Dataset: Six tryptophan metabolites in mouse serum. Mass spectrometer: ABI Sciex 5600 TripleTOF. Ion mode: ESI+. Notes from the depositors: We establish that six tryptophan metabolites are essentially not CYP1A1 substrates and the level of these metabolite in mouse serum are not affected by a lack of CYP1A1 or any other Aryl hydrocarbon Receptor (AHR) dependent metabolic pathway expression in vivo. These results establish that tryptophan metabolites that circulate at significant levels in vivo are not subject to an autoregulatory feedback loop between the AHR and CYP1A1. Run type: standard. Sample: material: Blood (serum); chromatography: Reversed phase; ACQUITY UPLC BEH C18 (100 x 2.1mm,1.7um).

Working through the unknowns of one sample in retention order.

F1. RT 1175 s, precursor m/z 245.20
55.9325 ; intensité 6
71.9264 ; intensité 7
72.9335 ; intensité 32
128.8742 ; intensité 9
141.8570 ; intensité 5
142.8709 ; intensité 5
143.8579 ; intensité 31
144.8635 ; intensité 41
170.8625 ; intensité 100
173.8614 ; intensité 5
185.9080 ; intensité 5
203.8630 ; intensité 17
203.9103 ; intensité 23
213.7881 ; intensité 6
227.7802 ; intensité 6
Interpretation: Likely inorganic or metal-containing ion. A better scan would help confirm this. (p = 0.78)

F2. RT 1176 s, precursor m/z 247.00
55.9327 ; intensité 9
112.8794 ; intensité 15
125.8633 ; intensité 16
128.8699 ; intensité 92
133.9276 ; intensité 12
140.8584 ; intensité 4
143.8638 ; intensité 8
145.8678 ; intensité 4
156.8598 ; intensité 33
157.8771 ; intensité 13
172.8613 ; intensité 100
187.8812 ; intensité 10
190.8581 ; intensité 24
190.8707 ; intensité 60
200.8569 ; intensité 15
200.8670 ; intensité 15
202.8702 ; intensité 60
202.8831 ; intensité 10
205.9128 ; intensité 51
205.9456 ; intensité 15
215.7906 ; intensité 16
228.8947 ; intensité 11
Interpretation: Likely inorganic or metal-containing ion. A better scan would help confirm this. (p = 0.78)

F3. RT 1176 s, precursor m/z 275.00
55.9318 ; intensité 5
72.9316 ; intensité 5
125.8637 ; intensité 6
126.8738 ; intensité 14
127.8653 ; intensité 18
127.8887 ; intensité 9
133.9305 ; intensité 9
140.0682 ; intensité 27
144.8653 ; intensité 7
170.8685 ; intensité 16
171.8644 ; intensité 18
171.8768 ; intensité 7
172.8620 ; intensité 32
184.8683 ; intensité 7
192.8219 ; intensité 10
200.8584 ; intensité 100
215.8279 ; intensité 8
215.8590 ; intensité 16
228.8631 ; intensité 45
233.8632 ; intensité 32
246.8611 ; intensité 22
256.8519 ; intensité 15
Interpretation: Likely inorganic or metal-containing ion. A better scan would help confirm this. (p = 0.78)

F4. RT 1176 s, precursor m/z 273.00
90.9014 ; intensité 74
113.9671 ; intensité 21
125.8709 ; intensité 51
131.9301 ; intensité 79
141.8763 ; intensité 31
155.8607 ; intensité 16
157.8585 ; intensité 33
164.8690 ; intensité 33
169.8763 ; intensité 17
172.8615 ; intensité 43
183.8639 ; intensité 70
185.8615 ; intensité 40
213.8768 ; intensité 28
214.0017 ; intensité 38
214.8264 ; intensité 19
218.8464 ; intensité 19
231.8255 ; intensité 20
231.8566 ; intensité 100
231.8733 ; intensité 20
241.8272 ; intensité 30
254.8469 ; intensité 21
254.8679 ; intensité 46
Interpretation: Likely inorganic or metal-containing ion. A better scan would help confirm this. (p = 0.78)

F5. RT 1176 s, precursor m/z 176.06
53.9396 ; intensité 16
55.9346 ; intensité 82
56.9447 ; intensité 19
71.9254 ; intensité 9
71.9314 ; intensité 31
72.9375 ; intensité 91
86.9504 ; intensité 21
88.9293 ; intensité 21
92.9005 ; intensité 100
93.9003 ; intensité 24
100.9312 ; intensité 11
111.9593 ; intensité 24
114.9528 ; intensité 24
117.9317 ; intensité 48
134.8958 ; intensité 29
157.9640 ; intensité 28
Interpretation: Likely inorganic or metal-containing ion. (p = 0.80)

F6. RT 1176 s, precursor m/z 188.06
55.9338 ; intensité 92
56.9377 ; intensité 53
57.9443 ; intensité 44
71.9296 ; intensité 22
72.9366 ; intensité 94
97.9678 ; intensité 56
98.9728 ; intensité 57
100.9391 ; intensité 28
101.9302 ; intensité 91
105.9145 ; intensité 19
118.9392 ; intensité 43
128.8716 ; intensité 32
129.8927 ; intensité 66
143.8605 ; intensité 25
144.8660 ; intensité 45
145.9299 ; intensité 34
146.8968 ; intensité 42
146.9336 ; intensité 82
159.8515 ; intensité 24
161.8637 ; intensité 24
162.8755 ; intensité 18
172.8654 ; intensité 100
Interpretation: Likely inorganic or metal-containing ion. (p = 0.80)

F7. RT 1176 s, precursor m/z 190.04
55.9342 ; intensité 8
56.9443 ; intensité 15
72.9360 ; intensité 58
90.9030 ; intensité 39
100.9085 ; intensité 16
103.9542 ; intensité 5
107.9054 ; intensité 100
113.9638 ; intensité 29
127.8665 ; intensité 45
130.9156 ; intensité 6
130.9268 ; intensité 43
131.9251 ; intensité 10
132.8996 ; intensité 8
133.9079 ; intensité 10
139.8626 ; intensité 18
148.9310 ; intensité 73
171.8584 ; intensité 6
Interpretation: Likely inorganic or metal-containing ion. (p = 0.80)

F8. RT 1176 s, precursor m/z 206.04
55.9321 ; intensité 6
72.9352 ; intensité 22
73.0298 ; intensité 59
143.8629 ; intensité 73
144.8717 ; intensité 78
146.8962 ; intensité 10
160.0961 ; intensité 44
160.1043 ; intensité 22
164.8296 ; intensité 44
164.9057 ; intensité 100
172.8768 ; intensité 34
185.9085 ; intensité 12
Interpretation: Likely inorganic or metal-containing ion. A better scan would help confirm this. (p = 0.78)

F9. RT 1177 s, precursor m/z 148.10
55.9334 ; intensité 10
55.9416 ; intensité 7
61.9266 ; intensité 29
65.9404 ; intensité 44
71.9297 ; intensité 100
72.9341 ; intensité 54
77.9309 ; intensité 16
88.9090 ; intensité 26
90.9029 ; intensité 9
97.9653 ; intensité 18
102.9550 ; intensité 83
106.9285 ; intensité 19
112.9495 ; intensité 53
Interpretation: Likely inorganic or metal-containing ion. (p = 0.80)

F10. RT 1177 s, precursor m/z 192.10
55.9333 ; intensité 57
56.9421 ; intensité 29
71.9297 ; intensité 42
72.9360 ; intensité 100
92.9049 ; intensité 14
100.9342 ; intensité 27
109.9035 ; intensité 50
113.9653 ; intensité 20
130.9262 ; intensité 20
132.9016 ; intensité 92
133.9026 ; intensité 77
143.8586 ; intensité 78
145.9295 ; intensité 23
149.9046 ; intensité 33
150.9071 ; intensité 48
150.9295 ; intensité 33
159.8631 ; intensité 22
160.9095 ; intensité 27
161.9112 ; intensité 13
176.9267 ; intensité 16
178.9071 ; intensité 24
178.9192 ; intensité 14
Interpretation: Likely inorganic or metal-containing ion. (p = 0.80)

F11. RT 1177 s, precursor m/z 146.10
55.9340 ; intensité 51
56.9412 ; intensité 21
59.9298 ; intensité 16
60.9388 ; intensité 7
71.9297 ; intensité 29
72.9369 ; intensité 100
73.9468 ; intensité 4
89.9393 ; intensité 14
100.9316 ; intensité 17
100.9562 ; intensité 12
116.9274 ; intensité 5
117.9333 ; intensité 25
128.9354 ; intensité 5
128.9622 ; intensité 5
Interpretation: Likely inorganic or metal-containing ion. (p = 0.80)

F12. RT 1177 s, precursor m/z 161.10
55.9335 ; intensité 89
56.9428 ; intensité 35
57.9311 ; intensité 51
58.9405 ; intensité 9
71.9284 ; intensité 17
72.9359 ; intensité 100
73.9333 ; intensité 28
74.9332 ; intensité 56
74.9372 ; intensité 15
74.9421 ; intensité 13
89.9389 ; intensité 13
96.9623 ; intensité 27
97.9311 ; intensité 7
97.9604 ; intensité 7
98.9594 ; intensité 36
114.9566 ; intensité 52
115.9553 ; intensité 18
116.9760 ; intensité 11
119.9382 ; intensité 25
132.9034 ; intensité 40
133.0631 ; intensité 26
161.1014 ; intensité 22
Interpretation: Likely inorganic or metal-containing ion. (p = 0.80)

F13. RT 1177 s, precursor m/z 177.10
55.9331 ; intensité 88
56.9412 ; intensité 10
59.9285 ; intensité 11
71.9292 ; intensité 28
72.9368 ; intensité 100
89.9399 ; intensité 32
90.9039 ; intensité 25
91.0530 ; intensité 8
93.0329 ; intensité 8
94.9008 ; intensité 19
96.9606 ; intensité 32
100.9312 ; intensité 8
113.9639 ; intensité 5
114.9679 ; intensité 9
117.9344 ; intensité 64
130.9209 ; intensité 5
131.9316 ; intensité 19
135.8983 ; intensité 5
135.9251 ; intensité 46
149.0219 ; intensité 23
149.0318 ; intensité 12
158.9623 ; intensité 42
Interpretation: Likely inorganic or metal-containing ion. (p = 0.80)

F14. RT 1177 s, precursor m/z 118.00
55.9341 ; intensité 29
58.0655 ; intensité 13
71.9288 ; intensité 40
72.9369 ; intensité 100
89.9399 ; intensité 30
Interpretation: Likely inorganic or metal-containing ion. (p = 0.80)

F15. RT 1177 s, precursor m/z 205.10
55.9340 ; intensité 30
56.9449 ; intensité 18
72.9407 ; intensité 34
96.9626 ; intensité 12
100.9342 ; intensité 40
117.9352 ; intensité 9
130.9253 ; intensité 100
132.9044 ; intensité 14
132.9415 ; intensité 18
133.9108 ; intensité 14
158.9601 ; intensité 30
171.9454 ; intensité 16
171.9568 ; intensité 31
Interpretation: Likely inorganic or metal-containing ion. A better scan would help confirm this. (p = 0.78)

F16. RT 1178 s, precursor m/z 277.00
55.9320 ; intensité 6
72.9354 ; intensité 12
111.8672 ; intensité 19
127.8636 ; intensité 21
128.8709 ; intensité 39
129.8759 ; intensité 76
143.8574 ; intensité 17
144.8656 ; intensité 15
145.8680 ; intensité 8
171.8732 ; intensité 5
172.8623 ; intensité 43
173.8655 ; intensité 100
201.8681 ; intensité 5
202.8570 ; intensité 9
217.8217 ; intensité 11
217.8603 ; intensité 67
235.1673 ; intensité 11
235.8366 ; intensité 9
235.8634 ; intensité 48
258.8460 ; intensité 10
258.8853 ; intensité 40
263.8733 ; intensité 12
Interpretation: Likely inorganic or metal-containing ion. (p = 0.80)

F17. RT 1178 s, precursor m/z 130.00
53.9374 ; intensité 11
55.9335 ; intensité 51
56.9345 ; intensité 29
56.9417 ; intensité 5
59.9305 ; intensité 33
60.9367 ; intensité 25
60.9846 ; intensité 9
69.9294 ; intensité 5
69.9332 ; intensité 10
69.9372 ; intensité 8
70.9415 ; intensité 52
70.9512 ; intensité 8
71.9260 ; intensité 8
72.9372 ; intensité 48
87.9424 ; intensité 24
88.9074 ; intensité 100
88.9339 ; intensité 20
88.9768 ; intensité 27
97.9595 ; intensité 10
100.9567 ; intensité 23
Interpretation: Likely inorganic or metal-containing ion. (p = 0.80)

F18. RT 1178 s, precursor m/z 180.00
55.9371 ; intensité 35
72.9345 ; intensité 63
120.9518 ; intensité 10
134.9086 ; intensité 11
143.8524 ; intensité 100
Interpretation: Likely inorganic or metal-containing ion. (p = 0.80)

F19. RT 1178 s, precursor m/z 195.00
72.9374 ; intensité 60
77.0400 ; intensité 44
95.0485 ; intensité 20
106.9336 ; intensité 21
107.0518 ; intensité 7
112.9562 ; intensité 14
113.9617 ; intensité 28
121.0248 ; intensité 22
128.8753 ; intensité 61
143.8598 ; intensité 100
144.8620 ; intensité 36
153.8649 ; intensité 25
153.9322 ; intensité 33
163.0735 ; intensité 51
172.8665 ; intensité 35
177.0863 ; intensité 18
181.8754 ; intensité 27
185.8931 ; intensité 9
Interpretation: Likely inorganic or metal-containing ion. (p = 0.80)

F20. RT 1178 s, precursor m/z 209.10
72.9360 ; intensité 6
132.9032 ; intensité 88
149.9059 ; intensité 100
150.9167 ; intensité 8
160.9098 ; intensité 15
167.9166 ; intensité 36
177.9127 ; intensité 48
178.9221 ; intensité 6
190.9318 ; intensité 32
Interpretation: Likely inorganic or metal-containing ion. (p = 0.80)

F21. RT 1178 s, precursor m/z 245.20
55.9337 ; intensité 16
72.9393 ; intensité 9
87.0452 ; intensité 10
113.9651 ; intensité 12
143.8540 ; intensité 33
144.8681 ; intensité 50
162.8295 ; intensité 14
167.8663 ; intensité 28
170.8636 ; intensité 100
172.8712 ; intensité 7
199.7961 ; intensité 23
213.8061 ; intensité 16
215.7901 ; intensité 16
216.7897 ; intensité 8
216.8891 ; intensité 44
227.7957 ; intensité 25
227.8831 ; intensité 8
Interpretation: Likely inorganic or metal-containing ion. A better scan would help confirm this. (p = 0.78)

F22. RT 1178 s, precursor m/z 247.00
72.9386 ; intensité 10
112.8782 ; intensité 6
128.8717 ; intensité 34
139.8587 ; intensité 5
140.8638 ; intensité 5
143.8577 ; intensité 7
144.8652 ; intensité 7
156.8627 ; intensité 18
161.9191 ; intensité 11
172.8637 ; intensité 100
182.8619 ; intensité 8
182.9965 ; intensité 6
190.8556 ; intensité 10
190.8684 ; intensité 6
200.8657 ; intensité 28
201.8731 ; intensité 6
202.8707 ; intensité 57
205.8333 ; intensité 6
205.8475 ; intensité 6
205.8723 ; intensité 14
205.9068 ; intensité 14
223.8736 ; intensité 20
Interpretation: Likely inorganic or metal-containing ion. (p = 0.80)
